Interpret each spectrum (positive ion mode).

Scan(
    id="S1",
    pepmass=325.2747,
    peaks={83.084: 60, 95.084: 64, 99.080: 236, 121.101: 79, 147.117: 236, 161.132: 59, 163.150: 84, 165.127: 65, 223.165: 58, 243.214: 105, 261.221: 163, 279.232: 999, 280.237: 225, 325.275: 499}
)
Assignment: Tentatively the lipid FA 18:2;O ethyl ester (C20H36O3, [M+H]+). Estimated probability 0.55. Retention time: 10.2 min.

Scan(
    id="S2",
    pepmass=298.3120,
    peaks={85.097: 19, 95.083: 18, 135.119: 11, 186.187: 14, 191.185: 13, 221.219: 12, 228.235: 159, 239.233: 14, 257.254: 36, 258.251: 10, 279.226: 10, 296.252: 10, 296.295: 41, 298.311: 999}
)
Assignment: Likely formula C19H39NO ([M+H]+, ion C19H40NO+). A better scan would help confirm this. Estimated probability 0.92. Retention time: 10.3 min.

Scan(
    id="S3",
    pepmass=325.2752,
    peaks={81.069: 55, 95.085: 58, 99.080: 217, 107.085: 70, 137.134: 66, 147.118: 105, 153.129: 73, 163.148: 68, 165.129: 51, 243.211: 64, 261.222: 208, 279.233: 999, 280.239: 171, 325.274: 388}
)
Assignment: Tentatively the lipid FA 18:2;O ethyl ester (C20H36O3, [M+H]+). Estimated probability 0.54. Retention time: 10.3 min.

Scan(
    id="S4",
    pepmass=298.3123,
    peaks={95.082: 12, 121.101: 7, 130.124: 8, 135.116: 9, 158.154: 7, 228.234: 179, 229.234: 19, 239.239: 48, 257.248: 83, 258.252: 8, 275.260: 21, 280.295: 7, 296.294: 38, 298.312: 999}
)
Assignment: [M+H]+ of C19H39NO; probably amylamine-C14:0, CCCCCCCCCCCCCC(=O)NCCCCC or a near isomer. Estimated probability 0.74. Retention time: 10.3 min.
Candidates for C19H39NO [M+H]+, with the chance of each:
- 0.04 amylamine-C14:0, CCCCCCCCCCCCCC(=O)NCCCCC
- 0.03 CCCCCCCCCCCCCC(=O)NCC(C)CC (in silico)
- 0.03 3-methylbutan-1-amine tetradecanoyl chloride, CCCCCCCCCCCCCC(=O)NCCC(C)C
- 0.90 something else

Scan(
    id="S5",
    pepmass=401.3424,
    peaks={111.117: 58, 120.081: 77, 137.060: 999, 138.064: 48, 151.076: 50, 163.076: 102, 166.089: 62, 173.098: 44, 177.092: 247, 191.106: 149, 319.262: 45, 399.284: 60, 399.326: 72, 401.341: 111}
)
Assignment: Likely formula C27H44O2 ([M+H]+, ion C27H45O2+). Estimated probability 0.79. Retention time: 10.3 min.
Candidates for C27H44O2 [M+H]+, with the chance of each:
- 0.30 CC(=CCCC(C)CCCC1(C)CCc2cc(O)cc(C)c2O1)CCCC(C)C
- 0.05 C=C(CCCC(C)CCCC(C)CCCC(C)C)CCC1=CC(=O)C=C(C)C1=O
- 0.65 something else

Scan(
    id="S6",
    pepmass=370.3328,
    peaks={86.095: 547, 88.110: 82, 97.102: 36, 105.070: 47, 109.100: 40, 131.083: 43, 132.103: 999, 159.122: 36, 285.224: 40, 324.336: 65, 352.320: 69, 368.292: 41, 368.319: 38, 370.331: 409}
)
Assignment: Ion formula C22H44NO3+; adduct and structure open. A better scan would help confirm this. Estimated probability 0.98. Retention time: 10.3 min.

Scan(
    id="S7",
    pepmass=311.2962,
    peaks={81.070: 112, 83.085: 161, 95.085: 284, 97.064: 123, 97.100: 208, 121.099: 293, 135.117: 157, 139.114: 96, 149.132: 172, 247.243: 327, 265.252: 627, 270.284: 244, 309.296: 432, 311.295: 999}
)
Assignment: Likely formula C20H38O2 ([M+H]+, ion C20H39O2+). Estimated probability 0.75. Retention time: 10.3 min.

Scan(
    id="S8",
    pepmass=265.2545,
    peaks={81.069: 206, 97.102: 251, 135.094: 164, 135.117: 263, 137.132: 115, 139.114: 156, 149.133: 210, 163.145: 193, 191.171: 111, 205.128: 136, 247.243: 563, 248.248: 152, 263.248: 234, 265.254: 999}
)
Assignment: Best ion formula, uncertain: C18H33O+. Estimated probability 0.88. Retention time: 10.4 min.

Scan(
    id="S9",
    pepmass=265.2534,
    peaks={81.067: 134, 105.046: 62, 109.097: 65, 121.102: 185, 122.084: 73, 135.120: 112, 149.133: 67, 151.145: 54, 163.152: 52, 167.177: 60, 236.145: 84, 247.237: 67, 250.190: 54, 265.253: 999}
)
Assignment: Ion formula C18H33O+; adduct and structure open. Retention time: 10.4 min.

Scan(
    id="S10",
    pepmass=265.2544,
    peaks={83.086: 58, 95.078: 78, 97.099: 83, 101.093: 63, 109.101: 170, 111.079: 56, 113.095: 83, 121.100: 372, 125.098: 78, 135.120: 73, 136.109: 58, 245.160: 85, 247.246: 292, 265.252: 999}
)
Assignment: Likely formula C18H32O ([M+H]+, ion C18H33O+). Retention time: 10.4 min.

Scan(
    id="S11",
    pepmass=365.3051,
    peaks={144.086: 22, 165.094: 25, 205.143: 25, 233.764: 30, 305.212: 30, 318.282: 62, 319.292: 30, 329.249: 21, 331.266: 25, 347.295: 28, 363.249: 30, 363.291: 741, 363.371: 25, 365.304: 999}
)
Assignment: Best ion formula, uncertain: C23H41O3+. Retention time: 10.4 min.

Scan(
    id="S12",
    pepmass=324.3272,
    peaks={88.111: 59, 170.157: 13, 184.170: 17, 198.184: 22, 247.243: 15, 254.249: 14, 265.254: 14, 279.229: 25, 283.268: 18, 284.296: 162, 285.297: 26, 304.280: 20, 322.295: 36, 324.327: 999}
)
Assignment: Tentatively amylamine-C16:1, CCCCCCC=CCCCCCCCC(=O)NCCCCC or a related isomer (C21H41NO, [M+H]+). Estimated probability 0.58. Retention time: 10.5 min.
Candidates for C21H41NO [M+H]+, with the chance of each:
- 0.19 amylamine-C16:1, CCCCCCC=CCCCCCCCC(=O)NCCCCC
- 0.06 N-propyloctadec-9-enamide, CCCCCCCCC=CCCCCCCCC(=O)NCCC
- 0.75 something else

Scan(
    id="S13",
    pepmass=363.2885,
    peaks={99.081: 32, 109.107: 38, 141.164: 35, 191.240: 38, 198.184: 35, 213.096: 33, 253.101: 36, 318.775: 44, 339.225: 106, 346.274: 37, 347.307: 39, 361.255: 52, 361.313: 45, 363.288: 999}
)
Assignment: Best ion formula, uncertain: C21H40NaO3+. Another ion of the same compound would help confirm this. Retention time: 10.5 min.

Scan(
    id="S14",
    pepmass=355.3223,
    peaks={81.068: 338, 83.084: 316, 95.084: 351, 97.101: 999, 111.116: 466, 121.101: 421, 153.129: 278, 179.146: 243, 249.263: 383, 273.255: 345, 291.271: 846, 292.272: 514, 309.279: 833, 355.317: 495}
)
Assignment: Likely formula C22H42O3 ([M+H]+, ion C22H43O3+). Retention time: 10.5 min.

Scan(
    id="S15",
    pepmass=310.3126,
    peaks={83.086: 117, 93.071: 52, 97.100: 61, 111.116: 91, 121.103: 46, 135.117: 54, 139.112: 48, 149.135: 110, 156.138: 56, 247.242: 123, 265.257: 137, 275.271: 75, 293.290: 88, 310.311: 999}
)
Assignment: Best ion formula, uncertain: C20H40NO+. Retention time: 10.6 min.

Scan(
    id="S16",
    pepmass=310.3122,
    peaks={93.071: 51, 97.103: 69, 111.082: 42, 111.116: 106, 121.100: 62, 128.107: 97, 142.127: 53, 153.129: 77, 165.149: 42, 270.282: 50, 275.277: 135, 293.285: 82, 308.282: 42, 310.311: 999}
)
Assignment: Best ion formula, uncertain: C20H40NO+. Retention time: 10.6 min.

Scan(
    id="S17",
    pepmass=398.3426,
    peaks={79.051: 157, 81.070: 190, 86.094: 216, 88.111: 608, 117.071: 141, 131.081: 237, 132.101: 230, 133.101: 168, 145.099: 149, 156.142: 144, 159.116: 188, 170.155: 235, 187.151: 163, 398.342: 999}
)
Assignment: Best ion formula, uncertain: C27H44NO+. A better scan would help confirm this. Retention time: 10.6 min.

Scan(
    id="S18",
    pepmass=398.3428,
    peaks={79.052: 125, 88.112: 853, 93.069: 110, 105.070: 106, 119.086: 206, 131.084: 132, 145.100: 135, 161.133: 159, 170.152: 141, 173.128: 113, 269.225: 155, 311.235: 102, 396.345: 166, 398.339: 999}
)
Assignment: Best ion formula, uncertain: C27H44NO+. Estimated probability 0.85. Retention time: 10.6 min.

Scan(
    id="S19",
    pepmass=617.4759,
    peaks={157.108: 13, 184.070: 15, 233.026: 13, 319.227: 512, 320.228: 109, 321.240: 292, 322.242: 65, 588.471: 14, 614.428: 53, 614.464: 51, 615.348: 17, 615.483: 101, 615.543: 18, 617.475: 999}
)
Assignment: Best ion formula, uncertain: C36H66NaO6+. A better scan would help confirm this. Estimated probability 0.79. Retention time: 10.6 min.

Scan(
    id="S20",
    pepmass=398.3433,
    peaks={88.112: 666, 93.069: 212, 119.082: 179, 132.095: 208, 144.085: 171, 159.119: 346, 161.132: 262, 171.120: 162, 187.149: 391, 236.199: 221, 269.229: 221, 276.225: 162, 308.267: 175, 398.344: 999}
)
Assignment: Best ion formula, uncertain: C27H44NO+. Retention time: 10.7 min.

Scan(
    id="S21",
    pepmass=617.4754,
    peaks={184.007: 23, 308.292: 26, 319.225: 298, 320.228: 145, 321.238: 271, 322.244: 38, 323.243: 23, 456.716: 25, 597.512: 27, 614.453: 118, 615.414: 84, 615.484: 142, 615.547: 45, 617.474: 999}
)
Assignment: Best ion formula, uncertain: C36H66NaO6+. Retention time: 10.7 min.

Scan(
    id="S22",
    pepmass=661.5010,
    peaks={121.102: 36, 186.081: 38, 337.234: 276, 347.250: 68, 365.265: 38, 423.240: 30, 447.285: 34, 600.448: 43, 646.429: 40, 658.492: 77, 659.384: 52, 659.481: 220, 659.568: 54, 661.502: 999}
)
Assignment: Candidate ion formulas, none certain: C35H69N2O9+ (score 0.10, explains 49%). Low-mass fragments fit 121.102 C9H13+. Retention time: 10.7 min.

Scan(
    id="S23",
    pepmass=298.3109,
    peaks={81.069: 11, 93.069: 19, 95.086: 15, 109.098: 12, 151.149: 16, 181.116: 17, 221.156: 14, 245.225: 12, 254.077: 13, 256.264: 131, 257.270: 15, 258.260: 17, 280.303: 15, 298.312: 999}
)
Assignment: Likely formula C19H39NO ([M+H]+, ion C19H40NO+). Estimated probability 0.84. Retention time: 10.7 min.

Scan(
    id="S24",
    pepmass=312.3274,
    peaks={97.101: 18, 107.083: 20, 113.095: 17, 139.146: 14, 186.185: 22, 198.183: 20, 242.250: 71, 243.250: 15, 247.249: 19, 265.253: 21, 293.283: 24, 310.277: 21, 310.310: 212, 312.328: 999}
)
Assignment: Best ion formula, uncertain: C20H42NO+. Retention time: 10.7 min.

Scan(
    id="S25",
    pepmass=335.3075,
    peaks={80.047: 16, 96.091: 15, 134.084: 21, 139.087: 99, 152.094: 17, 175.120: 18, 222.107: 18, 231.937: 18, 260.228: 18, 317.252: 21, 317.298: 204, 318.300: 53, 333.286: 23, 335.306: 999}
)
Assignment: Best ion formula, uncertain: C21H39N2O+. A better scan would help confirm this. Estimated probability 0.86. Retention time: 10.7 min.

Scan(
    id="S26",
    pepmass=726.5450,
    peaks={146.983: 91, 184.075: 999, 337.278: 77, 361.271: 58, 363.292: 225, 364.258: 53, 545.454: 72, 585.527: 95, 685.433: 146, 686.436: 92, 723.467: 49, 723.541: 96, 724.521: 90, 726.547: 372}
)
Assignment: Best ion formula, uncertain: C41H77NO7P+. A better scan would help confirm this. Estimated probability 0.73. Retention time: 10.7 min.

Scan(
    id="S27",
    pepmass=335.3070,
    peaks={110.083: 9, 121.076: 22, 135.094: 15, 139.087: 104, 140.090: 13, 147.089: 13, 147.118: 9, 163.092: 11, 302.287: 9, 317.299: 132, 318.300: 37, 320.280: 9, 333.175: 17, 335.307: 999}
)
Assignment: Best ion formula, uncertain: C21H39N2O+. Retention time: 10.8 min.

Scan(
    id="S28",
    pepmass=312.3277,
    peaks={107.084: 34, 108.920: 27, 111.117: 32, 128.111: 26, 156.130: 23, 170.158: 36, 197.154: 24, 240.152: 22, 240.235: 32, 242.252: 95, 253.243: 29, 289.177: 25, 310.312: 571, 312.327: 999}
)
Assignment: Best ion formula, uncertain: C20H42NO+. A better scan would help confirm this. Retention time: 10.8 min.

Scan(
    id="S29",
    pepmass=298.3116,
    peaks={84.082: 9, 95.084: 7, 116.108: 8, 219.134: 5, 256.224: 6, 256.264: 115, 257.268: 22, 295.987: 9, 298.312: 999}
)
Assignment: Likely formula C19H39NO ([M+H]+, ion C19H40NO+). Likely class: Fatty Acyls. Estimated probability 0.97. Retention time: 10.8 min.
Candidates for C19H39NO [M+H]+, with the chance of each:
- 0.15 Hexadecanoic acid propylamide, CCCCCCCCCCCCCCCC(=O)NCCC
- 0.09 Palmitoylisopropylamide, CCCCCCCCCCCCCCCC(=O)NC(C)C
- 0.76 something else

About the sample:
Species: Mus musculus
MS platform: maXis
Genotype: Cd8a knockout
Strain: C57Bl/6
Extract: ethanol-water (9:1)
Treatment: normal chow diet
Health: NASH, CD8KO
Antibiotics: none
Method: reverse phase C18, ESI positive, maXis Impact HD
Time: 6 months
Material: feces
Study: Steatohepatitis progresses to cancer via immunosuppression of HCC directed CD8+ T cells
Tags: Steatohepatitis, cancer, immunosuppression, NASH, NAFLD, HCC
